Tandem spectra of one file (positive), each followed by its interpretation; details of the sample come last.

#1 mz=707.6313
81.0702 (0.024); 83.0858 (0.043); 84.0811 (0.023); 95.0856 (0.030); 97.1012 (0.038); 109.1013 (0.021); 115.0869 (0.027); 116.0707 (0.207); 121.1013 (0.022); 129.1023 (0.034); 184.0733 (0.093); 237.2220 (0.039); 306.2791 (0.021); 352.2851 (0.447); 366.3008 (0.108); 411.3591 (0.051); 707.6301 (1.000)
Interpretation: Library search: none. Candidate ion formulas, none certain: C43H83N2O5+ (score 0.35, explains 97%). Fragments with one fitting formula: 116.0707 C5H10NO2+, 115.0869 C5H11N2O+, 97.1012 C7H13+, 95.0856 C7H11+, 84.0811 C5H10N+, 83.0858 C6H11+, 81.0702 C6H9+. Eluted at 9.3 min.

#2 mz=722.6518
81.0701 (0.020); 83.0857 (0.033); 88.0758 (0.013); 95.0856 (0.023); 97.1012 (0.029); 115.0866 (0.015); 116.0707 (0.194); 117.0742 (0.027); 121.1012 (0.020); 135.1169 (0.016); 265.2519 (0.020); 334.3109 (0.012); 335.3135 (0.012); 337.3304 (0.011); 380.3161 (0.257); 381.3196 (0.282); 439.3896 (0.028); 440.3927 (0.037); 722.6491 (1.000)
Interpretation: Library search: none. No formula scored well. Fragments with one fitting formula: 135.1169 C10H15+, 121.1012 C9H13+, 116.0707 C5H10NO2+, 115.0866 C5H11N2O+, 97.1012 C7H13+, 95.0856 C7H11+, 83.0857 C6H11+, 81.0701 C6H9+. Eluted at 9.4 min.

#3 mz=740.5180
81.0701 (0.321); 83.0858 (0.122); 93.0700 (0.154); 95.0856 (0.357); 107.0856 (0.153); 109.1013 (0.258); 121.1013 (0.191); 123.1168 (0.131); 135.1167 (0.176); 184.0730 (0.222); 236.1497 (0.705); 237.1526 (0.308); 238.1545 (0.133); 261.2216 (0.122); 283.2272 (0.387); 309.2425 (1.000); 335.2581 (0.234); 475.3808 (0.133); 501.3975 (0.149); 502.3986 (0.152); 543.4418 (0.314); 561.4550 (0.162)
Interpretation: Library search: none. No formula scored well. Fragments with one fitting formula: 135.1167 C10H15+, 123.1168 C9H15+, 121.1013 C9H13+, 109.1013 C8H13+, 107.0856 C8H11+, 95.0856 C7H11+, 93.0700 C7H9+, 83.0858 C6H11+, 81.0701 C6H9+. Eluted at 9.4 min.

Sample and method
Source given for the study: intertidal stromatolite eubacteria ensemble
Acquired on: Q Exactive
Preparation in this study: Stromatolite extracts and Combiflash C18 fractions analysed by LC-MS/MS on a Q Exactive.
Material: stromatolite
Setting: intertidal pool
Flag: 7
Study: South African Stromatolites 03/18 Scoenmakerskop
